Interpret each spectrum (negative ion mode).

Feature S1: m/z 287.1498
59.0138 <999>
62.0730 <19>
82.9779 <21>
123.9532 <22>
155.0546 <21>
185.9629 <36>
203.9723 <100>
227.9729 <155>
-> Ion formula probably C14H23O6-. The spectrum may be mixed. Eluted at 19.5 min. CE 30.
Assigned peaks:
- m/z 59.0138 C2H3O2-

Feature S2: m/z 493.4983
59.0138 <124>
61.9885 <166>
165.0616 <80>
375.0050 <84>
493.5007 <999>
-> Ion formula probably C33H65O2-. The spectrum may be mixed. Eluted at 19.5 min. CE 30.

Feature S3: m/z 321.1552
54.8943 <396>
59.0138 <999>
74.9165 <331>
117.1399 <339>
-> Ion formula probably C14H25O8-. Some main peaks are unassigned, so the spectrum may be mixed. Eluted at 19.4 min. CE 30.

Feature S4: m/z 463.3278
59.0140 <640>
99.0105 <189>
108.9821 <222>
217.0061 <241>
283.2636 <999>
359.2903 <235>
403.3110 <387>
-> Ion formula probably C24H47O8-. Another ion of the same compound would help confirm this. The spectrum may be mixed. Eluted at 19.4 min. CE 30.
Assigned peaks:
- m/z 59.0140 C2H3O2-
- m/z 283.2636 C18H35O2-

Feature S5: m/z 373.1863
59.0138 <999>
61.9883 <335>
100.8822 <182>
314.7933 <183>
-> Ion formula probably C18H29O8-. Eluted at 19.4 min. CE 30.
Assigned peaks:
- m/z 59.0138 C2H3O2-

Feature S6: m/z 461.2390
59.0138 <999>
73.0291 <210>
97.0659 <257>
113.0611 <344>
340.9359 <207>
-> Ion formula probably C22H37O10-. Eluted at 19.4 min. CE 30.
Assigned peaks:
- m/z 59.0138 C2H3O2-
- m/z 73.0291 C3H5O2-
- m/z 97.0659 C6H9O-
- m/z 113.0611 C6H9O2-

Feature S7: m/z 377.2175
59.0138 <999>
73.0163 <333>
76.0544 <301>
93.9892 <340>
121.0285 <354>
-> Ion formula probably C18H33O8-. This scan alone may not settle the call. The spectrum may be mixed. Eluted at 19.4 min. CE 30.

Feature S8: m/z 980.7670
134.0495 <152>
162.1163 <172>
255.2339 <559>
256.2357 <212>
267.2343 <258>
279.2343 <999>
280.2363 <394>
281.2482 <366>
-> C57H107NO9P-; most likely C57H108NO9P as [M-H]-. No structure assigned. Eluted at 19.4 min. CE 30.

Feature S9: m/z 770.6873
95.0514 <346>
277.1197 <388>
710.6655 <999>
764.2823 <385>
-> Ion formula C46H92NO7-; adduct and structure open. Eluted at 19.5 min. CE 30.

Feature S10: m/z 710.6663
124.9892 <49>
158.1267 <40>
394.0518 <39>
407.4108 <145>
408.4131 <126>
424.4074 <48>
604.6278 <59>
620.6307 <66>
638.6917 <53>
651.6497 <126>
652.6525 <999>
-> Ion formula C44H88NO5-; adduct and structure open. This scan alone may not settle the call. Some main peaks are unassigned, so the spectrum may be mixed. Eluted at 19.5 min. CE 30.

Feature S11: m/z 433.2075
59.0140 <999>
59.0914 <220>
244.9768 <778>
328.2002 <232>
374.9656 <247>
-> Ion formula probably C20H33O10-. Some main peaks are unassigned, so the spectrum may be mixed. Eluted at 19.5 min. CE 30.

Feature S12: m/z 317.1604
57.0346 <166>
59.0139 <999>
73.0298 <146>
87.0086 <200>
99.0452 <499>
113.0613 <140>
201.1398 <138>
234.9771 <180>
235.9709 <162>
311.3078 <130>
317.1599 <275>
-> Ion formula probably C15H25O7-. Eluted at 19.4 min. CE 30.
Assigned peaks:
- m/z 57.0346 C3H5O-
- m/z 59.0139 C2H3O2-
- m/z 73.0298 C3H5O2-
- m/z 87.0086 C3H3O3-
- m/z 99.0452 C5H7O2-
- m/z 113.0613 C6H9O2-
- m/z 317.1599 C15H25O7- precursor

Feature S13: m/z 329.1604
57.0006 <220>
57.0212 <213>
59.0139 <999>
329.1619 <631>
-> Ion formula probably C16H25O7-. This scan alone may not settle the call. Eluted at 19.4 min. CE 30.
Assigned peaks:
- m/z 59.0139 C2H3O2-
- m/z 329.1619 C16H25O7- precursor

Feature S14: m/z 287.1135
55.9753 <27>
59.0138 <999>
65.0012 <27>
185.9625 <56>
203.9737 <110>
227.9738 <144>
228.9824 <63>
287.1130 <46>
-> Ranked ion formulas (unconfirmed): C13H19O7- 0.43. The spectrum may be mixed. Eluted at 19.5 min. CE 30.

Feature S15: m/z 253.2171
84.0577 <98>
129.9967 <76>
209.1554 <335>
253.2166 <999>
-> C16H29O2-; most likely C16H30O2 as [M-H]-. No structure assigned. Eluted at 19.5 min. CE 30.
Assigned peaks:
- m/z 209.1554 C13H21O2-
- m/z 253.2166 C16H29O2- precursor

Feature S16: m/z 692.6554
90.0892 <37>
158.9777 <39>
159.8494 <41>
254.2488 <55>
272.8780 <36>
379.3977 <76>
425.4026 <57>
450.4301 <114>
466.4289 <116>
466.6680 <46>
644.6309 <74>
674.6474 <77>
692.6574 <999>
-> Ion formula probably C44H86NO4-. Eluted at 19.5 min. CE 30.

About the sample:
Organism or sample type: Caenorhabditis elegans
Instrument: Thermo Orbitrap ID-X Tribrid
Study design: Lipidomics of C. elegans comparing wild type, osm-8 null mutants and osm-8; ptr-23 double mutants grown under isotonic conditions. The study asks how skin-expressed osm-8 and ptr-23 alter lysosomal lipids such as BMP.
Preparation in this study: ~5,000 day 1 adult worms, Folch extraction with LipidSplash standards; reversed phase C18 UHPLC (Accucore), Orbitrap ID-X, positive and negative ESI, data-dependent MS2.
Time: day 1 adult
Genotype: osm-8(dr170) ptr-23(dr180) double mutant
Material: whole worms (day 1 adults)
Method: negative mode lipidomics, C18
Medium: NGM plates with OP50, 51 mM NaCl
Title: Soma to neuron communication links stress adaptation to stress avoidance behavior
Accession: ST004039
